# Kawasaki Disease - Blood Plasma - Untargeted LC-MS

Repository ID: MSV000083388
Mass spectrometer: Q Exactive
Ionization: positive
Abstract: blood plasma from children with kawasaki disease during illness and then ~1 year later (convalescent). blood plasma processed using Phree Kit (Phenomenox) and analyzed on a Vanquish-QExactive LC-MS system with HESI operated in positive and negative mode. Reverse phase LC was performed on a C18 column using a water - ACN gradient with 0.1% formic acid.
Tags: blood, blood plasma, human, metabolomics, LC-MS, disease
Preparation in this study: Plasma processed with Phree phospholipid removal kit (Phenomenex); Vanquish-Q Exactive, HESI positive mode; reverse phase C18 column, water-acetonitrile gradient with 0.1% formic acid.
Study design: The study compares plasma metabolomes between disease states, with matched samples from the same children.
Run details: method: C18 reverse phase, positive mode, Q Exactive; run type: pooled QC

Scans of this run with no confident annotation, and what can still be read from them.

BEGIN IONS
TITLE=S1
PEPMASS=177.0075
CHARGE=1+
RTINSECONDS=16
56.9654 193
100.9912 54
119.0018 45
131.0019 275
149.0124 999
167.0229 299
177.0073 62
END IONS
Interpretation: Likely calcium adduct ion: CaC4H9O5+.

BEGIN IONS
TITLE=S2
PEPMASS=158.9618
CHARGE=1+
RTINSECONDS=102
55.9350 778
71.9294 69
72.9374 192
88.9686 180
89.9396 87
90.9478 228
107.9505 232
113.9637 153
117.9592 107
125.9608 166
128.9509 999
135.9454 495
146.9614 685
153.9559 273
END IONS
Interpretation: Reads as inorganic or metal-containing ion.

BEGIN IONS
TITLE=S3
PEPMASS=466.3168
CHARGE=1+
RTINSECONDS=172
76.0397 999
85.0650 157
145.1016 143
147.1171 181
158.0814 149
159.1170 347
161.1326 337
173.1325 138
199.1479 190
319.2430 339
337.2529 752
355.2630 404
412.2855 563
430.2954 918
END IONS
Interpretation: Tentatively glycohyocholic acid, CC(CCC(=O)NCC(=O)O)C1CCC2C3C(O)C(O)C4CC(O)CCC4(C)C3CCC12C (C26H43NO6, [M+H]+). Class: Steroids and steroid derivatives.
Annotated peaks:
m/z 430.2954 C26H40NO4+ (2 H2O lost)
m/z 412.2855 C26H38NO3+ (3 H2O lost)
m/z 355.2630 C24H35O2+
m/z 337.2529 C24H33O+
m/z 319.2430 C24H31+
m/z 199.1479 C15H19+
m/z 173.1325 C13H17+
m/z 161.1326 C12H17+
m/z 159.1170 C12H15+
m/z 158.0814 C7H12NO3+
m/z 147.1171 C11H15+
m/z 145.1016 C11H13+
m/z 85.0650 C5H9O+
m/z 76.0397 C2H6NO2+
Candidates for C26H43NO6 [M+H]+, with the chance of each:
glycohyocholic acid, CC(CCC(=O)NCC(=O)O)C1CCC2C3C(O)C(O)C4CC(O)CCC4(C)C3CCC12C 0.69
not listed 0.31

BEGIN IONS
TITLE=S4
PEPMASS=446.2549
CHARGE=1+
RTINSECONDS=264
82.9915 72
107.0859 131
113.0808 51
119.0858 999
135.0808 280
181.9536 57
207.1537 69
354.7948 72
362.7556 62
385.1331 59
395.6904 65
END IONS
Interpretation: Candidate ion formulas, none certain: C25H36NO6+ (48% of fragment height). Low-mass fragments fit 135.0808 C9H11O+, 119.0858 C9H11+, 107.0859 C8H11+.

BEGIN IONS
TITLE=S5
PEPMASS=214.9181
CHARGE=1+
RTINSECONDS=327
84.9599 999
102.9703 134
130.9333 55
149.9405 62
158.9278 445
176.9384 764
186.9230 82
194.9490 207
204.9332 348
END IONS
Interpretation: Reads as inorganic or metal-containing ion.

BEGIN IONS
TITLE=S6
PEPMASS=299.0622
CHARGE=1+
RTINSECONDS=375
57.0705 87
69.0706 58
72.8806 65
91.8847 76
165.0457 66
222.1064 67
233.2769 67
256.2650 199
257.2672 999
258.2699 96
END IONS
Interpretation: Low-mass fragments fit 69.0706 C5H9+, 57.0705 C4H9+.

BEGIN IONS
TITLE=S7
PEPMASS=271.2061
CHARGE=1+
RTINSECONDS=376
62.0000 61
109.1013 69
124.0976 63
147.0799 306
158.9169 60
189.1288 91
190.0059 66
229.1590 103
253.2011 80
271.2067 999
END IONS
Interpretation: Ion C19H27O+, likely [M+H]+ of C19H26O; structure open. This scan alone may not settle the call.
Annotated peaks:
m/z 271.2067 precursor
m/z 229.1590 C16H21O+ (C3H6 lost)
m/z 147.0799 C10H11O+
m/z 109.1013 C8H13+
Candidates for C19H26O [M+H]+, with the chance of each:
CC(C)c1ccc2c(c1)C(=O)CC1C(C)CCCC21C (in silico) 0.07
CC1CCC2C1CCC1(C)c3ccc(O)cc3CCC21 0.06
C=C(C)C1CCC(C)C2Oc3cc(CCC)ccc3C12 0.05
not listed 0.82
